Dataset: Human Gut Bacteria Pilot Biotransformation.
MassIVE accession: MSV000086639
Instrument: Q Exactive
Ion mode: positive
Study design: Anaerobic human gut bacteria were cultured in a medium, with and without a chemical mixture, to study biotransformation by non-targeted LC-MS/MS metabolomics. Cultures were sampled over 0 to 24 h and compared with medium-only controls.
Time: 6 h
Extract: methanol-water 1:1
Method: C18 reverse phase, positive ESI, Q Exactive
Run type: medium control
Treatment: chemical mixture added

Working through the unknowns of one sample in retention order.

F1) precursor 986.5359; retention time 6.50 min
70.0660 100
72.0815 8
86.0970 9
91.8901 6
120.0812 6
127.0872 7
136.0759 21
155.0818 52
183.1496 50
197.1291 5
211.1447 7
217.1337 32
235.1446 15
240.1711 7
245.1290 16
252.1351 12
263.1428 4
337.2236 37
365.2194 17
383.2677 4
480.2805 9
[M+H]+ of C51H71N9O11; a weak lead is CCC(C)C(NC(=O)C1CCCN1C(=O)CNC(=O)C1CCCN1C(=O)C(Cc1ccccc1)NC(=O)C1CCCN1C(=O)C(Cc1ccc(O)cc1)NC(=O)C(N)C(C)C)C(=O)N1CCCC1C(=O)O or something close to it. Estimated probability 0.52.
Possible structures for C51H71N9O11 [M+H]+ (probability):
- CCC(C)C(NC(=O)C1CCCN1C(=O)CNC(=O)C1CCCN1C(=O)C(Cc1ccccc1)NC(=O)C1CCCN1C(=O)C(Cc1ccc(O)cc1)NC(=O)C(N)C(C)C)C(=O)N1CCCC1C(=O)O, p=0.35
- something else, p=0.65
Annotated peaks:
- 70.0660: C4H8N+
- 72.0815: C4H10N+
- 86.0970: C5H12N+
- 120.0812: C8H10N+
- 127.0872: C6H11N2O+
- 136.0759: C8H10NO+
- 155.0818: C7H11N2O2+
- 183.1496: C10H19N2O+
- 197.1291: C10H17N2O2+
- 211.1447: C11H19N2O2+
- 217.1337: C13H17N2O+
- 235.1446: C13H19N2O2+
- 240.1711: C12H22N3O2+
- 245.1290: C14H17N2O2+
- 252.1351: C12H18N3O3+
- 263.1428: C19H19O+

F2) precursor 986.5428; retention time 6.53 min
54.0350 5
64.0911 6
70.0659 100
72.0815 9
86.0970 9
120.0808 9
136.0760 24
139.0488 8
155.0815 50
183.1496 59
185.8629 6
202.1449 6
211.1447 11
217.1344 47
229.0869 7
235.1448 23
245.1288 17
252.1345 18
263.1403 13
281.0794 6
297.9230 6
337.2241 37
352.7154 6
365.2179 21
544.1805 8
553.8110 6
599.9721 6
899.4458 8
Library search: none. Formula: undetermined. Fragments with one fitting formula: 136.0760 C8H10NO+, 120.0808 C8H10N+, 86.0970 C5H12N+, 72.0815 C4H10N+, 70.0659 C4H8N+.

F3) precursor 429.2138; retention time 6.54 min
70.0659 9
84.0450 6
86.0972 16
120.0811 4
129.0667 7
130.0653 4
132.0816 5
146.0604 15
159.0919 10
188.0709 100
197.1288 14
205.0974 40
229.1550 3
Ion C22H29N4O5+, likely [M+H]+ of C22H28N4O5; structure open. Estimated probability 0.82.
Possible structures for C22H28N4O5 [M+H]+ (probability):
- CCC(C)C(NC(=O)C1CCC(=O)N1)C(=O)NC(Cc1c[nH]c2ccccc12)C(=O)O (in silico), p=0.14
- something else, p=0.86
Annotated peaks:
- 70.0659: C4H8N+
- 84.0450: C4H6NO+
- 86.0972: C5H12N+
- 120.0811: C8H10N+
- 129.0667: C5H9N2O2+
- 132.0816: C9H10N+
- 146.0604: C9H8NO+
- 159.0919: C10H11N2+
- 188.0709: C11H10NO2+
- 197.1288: C10H17N2O2+
- 205.0974: C11H13N2O2+

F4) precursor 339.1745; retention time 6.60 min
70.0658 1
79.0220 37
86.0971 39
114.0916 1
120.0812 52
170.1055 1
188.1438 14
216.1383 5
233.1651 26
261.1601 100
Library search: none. Tentative formulas, best first: C17H27N2O3S+ (score 0.83, explains 100%). The first would be C17H26N2O3S as [M+H]+. Assuming C17H27N2O3S+: assigned ions: 261.1601 C15H21N2O2+, 233.1651 C14H21N2O+, 216.1383 C14H18NO+, 188.1438 C13H18N+, 120.0812 C8H10N+, 86.0971 C5H12N+, 79.0220 C2H7OS+.

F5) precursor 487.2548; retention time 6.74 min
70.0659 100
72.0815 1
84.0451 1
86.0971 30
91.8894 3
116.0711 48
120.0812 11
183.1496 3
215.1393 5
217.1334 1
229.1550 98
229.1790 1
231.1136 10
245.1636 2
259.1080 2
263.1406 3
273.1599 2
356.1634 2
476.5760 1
Ion formula probably C25H35N4O6+. Estimated probability 0.66.
Possible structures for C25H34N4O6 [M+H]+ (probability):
- CC(C)CC(NC(=O)C(Cc1ccccc1)NC(=O)C1CCC(=O)N1)C(=O)N1CCCC1C(=O)O (in silico), p=0.14
- something else, p=0.86
Annotated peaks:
- 70.0659: C4H8N+
- 86.0971: C5H12N+
- 116.0711: C5H10NO2+
- 120.0812: C8H10N+
- 215.1393: C10H19N2O3+
- 229.1550: C11H21N2O3+
- 231.1136: C13H15N2O2+

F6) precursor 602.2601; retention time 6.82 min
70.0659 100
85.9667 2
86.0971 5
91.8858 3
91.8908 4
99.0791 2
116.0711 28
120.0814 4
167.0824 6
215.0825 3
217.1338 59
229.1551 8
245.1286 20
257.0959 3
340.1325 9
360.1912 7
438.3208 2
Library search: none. Formula: undetermined. Fragments with one fitting formula: 167.0824 C8H11N2O2+, 116.0711 C5H10NO2+, 70.0659 C4H8N+.

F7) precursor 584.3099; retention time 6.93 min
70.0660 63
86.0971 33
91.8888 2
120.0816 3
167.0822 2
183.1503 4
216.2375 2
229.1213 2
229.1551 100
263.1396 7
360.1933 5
Ion formula probably C30H42N5O7+. A better scan would help confirm this. Estimated probability 0.59.
Annotated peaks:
- 70.0660: C4H8N+
- 86.0971: C5H12N+
- 183.1503: C10H19N2O+
- 229.1551: C11H21N2O3+
- 263.1396: C14H19N2O3+
- 360.1933: C19H26N3O4+

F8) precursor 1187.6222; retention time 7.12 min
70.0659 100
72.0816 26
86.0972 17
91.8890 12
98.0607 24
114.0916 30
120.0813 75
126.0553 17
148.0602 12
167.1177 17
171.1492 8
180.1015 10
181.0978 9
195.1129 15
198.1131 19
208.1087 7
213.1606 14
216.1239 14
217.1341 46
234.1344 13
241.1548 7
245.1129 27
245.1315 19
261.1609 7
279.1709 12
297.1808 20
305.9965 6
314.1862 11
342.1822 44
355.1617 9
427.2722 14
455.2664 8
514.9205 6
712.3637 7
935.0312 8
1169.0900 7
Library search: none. Formula: undetermined. Fragments with one fitting formula: 126.0553 C6H8NO2+, 120.0813 C8H10N+, 114.0916 C6H12NO+, 98.0607 C5H8NO+, 86.0972 C5H12N+, 72.0816 C4H10N+.
